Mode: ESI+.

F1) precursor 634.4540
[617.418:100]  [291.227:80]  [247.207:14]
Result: Ion formula probably C33H64NO10+. This scan alone may not settle the call. Retention 31.6 min.

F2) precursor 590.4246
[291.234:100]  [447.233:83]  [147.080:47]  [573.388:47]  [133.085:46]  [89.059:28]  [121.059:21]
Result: [M+NH4]+ of C31H56O9; best candidate, uncertain: CCCCCCCCCc1ccc(OCCOCCOCCOCCOCCOCCOCCOCCO)cc1. Retention 31.7 min.

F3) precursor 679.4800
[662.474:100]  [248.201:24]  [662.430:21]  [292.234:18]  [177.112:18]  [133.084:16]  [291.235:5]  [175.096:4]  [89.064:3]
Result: The ion is C35H68NO11+. The selected precursor is its M+1 isotope peak. Retention 31.7 min.

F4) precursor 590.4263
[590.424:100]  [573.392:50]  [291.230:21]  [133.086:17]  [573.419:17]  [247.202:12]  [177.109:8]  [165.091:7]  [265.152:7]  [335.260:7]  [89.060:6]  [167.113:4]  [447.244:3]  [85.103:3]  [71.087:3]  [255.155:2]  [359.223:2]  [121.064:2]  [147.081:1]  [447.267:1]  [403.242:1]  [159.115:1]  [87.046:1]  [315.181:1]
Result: The ion is C31H60NO9+. Retention 31.8 min.

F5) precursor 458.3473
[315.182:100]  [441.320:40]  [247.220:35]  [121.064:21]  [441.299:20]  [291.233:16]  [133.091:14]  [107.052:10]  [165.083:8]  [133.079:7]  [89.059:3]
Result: C25H48NO6+; most likely C25H44O6 as [M+NH4]+. No structure assigned. Likely class: Benzene and substituted derivatives. This scan alone may not settle the call. Confidence 0.91. Retention 31.8 min.
Chance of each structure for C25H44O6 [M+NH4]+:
CCCCCCC(C)(C)c1ccc(OCCOCCOCCOCCOCCO)cc1 45%
CCCCCCCCCc1ccc(OCCOCCOCCOCCOCCO)cc1 5%
CCC(C)CCC(CC)c1ccc(OCCOCCOCCOCCOCCO)cc1 3%
CCCCCC(C)(CC)c1ccc(OCCOCCOCCOCCOCCO)cc1 3%
not listed 44%
Peak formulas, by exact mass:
441.320 C25H45O6+ (NH3 lost)
315.182 C16H27O6+

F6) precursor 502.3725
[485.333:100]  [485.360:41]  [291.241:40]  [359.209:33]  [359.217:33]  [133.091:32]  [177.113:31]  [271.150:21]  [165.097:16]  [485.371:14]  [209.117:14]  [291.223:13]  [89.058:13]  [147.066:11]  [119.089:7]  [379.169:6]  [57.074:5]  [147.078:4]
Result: Ion formula probably C27H52NO7+. Retention 31.8 min.

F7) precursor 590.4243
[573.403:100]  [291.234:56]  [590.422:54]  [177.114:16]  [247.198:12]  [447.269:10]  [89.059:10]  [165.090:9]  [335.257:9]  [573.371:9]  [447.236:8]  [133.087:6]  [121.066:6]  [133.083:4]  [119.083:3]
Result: [M+NH4]+ of C31H56O9; a weak lead is CCCCCCCCCc1ccc(OCCOCCOCCOCCOCCOCCOCCOCCO)cc1 or something close to it. Confidence 0.52. Retention 31.8 min.
Chance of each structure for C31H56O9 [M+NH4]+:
CCCCCCCCCc1ccc(OCCOCCOCCOCCOCCOCCOCCOCCO)cc1 43%
CCCCCCC(C)(C)c1ccc(OCCOCCOCCOCCOCCOCCOCCOCCO)cc1 11%
CCCCC(CCCC)c1ccc(OCCOCCOCCOCCOCCOCCOCCOCCO)cc1 4%
CCC(C)CCC(CC)c1ccc(OCCOCCOCCOCCOCCOCCOCCOCCO)cc1 4%
not listed 38%
Peak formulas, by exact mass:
590.422 C31H60NO9+ precursor
573.403 C31H57O9+ (NH3 lost)
291.234 C19H31O2+
121.066 C8H9O+

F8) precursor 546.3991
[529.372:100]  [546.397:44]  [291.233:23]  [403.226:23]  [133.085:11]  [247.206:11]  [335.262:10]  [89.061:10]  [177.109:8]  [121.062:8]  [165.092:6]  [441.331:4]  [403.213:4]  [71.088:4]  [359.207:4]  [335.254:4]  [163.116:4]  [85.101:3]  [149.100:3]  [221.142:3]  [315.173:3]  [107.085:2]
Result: Ion formula probably C29H56NO8+. This spectrum alone may not be enough to confirm it. Confidence 0.68. Retention 31.9 min.
Chance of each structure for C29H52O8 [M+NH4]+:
CCCCCCC(C)(C)c1ccc(OCCOCCOCCOCCOCCOCCOCCO)cc1 26%
CCCCCCCCCc1ccc(OCCOCCOCCOCCOCCOCCOCCO)cc1 6%
not listed 68%
Peak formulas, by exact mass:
546.397 C29H56NO8+ precursor
529.372 C29H53O8+ (NH3 lost)
291.233 C19H31O2+
247.206 C17H27O+
165.092 C10H13O2+

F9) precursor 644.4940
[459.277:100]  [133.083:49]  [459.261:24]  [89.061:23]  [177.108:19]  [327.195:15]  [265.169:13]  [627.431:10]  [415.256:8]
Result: Ion formula probably C32H70NO11+. This spectrum alone may not be enough to confirm it. Retention 32.2 min.

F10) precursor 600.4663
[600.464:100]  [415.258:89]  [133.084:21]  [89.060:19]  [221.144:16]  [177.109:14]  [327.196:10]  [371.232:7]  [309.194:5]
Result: Ion formula probably C30H66NO10+. This spectrum alone may not be enough to confirm it. Much of the strong signal is not assigned to this ion. Retention 32.2 min.

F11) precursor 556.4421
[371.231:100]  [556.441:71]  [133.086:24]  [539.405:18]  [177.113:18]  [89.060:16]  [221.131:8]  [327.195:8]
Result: The ion is C28H62NO9+. Retention 32.2 min.

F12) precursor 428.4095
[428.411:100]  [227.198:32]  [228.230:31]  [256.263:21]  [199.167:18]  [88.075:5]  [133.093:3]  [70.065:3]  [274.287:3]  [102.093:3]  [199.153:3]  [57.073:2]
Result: Ion formula probably C26H54NO3+. This scan alone may not settle the call. Retention 32.4 min.

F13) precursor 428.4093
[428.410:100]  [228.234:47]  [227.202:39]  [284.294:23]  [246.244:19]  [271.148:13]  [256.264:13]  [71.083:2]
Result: Ion formula probably C26H54NO3+. Confidence 0.80. Retention 32.5 min.
Chance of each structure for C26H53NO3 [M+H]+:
N-(2-hydroxydodecyl)-N-(2-hydroxyethyl)dodecanamide, CCCCCCCCCCCC(=O)N(CCO)CC(O)CCCCCCCCCC 16%
N,N-bis(2-hydroxyethyl)docosanamide, CCCCCCCCCCCCCCCCCCCCCC(=O)N(CCO)CCO 6%
not listed 78%
Peak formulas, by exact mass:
428.410 C26H54NO3+ precursor
284.294 C18H38NO+
256.264 C16H34NO+
246.244 C14H32NO2+
228.234 C14H30NO+
227.202 C14H27O2+

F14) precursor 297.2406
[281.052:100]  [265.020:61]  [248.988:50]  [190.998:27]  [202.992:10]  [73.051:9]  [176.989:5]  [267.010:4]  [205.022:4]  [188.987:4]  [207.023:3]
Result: Likely siloxane background ion. Confidence 0.95. Retention 32.6 min.

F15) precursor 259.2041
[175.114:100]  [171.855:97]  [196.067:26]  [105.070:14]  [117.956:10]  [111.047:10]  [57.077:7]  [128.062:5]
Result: Ion formula probably C18H27O+. Much of the strong signal is not assigned to this ion. Retention 32.8 min.

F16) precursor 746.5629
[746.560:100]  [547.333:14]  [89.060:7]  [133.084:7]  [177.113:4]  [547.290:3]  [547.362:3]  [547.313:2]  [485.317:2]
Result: C37H80NO13+; most likely C37H76O13 as [M+NH4]+. No structure assigned. Likely class: Organooxygen compounds. Confidence 0.76. Retention 33.0 min.
Chance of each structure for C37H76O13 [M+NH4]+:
CCCCCCCCCCCCCOCCOCCOCCOCCOCCOCCOCCOCCOCCOCCOCCOCCO 12%
CCCCCCCCCCCC(C)OCCOCCOCCOCCOCCOCCOCCOCCOCCOCCOCCOCCO (in silico) 5%
not listed 83%
Peak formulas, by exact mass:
746.560 C37H80NO13+ precursor
547.333 C24H51O13+
177.113 C8H17O4+
89.060 C4H9O2+

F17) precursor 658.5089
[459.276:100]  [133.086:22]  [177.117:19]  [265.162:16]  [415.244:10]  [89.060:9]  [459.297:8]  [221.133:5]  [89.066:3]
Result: Ion formula probably C33H72NO11+. This spectrum alone may not be enough to confirm it. Retention 33.1 min.

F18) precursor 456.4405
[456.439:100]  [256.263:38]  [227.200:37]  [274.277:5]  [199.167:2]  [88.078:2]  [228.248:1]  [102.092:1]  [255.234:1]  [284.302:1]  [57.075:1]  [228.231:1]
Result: Ion formula probably C28H58NO3+. Confidence 0.83. Retention 33.2 min.
Peak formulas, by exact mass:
456.439 C28H58NO3+ precursor
256.263 C16H34NO+
227.200 C14H27O2+

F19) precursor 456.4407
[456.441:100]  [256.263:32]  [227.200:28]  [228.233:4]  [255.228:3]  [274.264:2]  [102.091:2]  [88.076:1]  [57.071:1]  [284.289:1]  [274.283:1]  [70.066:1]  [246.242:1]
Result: Ion formula probably C28H58NO3+. Confidence 0.83. Retention 33.2 min.
Peak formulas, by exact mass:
456.441 C28H58NO3+ precursor
256.263 C16H34NO+
228.233 C14H30NO+
227.200 C14H27O2+
102.091 C5H12NO+

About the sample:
Source given for the study: vinegar
MS platform: Agilent 5977B,  TripleTOF5600
Material: commercial vinegar
Study: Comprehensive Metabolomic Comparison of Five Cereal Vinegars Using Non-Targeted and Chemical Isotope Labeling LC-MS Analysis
Keywords: GC-MS, LC-MS
Accession: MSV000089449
